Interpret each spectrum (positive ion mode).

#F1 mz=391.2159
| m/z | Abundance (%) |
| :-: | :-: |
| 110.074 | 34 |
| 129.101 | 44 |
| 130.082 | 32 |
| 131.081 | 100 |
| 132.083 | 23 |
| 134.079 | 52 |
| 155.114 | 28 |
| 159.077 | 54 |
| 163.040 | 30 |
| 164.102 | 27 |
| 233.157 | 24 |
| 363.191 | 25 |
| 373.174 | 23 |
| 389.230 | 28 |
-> Fragments with one fitting formula: 134.079 C5H12NO3+. Eluted at 47 s.

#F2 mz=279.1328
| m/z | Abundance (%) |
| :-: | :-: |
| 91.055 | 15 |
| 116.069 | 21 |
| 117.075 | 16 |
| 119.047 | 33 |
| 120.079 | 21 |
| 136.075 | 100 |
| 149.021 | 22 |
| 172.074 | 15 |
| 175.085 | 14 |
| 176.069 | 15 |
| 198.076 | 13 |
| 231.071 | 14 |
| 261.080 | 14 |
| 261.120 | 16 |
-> Precursor loses H2O to 261.120. Fragments with one fitting formula: 116.069 C5H10NO2+. Eluted at 48 s.

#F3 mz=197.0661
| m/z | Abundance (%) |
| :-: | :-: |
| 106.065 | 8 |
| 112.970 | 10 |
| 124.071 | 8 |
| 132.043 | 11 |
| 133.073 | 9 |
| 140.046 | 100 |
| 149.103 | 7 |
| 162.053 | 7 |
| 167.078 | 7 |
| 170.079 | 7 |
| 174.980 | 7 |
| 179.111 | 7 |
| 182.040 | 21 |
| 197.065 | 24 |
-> Ion formula C7H9N4O3+; adduct and structure open. Eluted at 52 s.

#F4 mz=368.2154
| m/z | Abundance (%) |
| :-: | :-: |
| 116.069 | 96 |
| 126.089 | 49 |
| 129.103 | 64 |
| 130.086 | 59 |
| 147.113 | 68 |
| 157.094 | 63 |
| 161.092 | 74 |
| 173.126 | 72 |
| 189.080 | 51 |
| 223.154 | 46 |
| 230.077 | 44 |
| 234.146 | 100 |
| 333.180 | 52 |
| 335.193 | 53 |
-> Precursor loses H2O + NH3 to 333.180. Fragments with one fitting formula: 129.103 C6H13N2O+, 116.069 C5H10NO2+. Eluted at 57 s.

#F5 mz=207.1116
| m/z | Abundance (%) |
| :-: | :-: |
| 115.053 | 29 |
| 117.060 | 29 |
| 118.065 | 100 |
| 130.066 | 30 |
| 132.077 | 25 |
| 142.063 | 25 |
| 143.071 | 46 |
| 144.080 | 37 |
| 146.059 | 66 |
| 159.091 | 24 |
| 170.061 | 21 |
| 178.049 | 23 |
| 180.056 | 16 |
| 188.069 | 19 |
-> Ranked ion formulas (unconfirmed): C11H15N2O2+, score 0.44. Eluted at 79 s.

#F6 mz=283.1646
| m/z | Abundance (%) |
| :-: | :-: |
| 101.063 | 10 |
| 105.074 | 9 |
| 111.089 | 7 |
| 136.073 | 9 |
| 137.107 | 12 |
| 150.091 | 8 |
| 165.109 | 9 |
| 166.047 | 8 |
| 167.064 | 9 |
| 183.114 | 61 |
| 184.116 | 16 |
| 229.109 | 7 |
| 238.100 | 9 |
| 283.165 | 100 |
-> Ranked ion formulas (unconfirmed): C14H23N2O4+, score 0.15. Precursor loses C6H10O4 to 137.107. Fragments with one fitting formula: 137.107 C8H13N2+. Eluted at 82 s.

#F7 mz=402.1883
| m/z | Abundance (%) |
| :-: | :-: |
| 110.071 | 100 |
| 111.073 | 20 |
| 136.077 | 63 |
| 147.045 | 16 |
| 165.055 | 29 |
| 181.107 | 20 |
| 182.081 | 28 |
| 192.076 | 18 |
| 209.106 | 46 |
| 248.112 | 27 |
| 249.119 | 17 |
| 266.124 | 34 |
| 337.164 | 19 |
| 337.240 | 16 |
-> No confident match or formula. Eluted at 83 s.

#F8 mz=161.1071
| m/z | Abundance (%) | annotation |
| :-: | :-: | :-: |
| 81.902 | 5 |  |
| 115.055 | 14 | C9H7+ (loss of CH6N2) |
| 116.063 | 6 |  |
| 117.067 | 7 |  |
| 127.051 | 9 |  |
| 142.060 | 5 |  |
| 143.072 | 52 |  |
| 144.080 | 100 | C10H10N+ (loss of NH3) |
| 145.081 | 11 |  |
| 146.086 | 5 |  |
| 155.061 | 6 |  |
-> [M+H]+ of C10H12N2, probably Tryptamine, NCCc1c[nH]c2ccccc12. Eluted at 92 s.
Possible structures for C10H12N2 [M+H]+ (probability): Tryptamine, NCCc1c[nH]c2ccccc12: 0.81 | other: 0.19

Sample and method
Source: Homo sapiens
Acquired on: maXis
Study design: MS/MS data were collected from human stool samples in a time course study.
Method: maXis instrument, MS/MS
Material: stool
Data set: Human Stool Study from Human Stool
Accession: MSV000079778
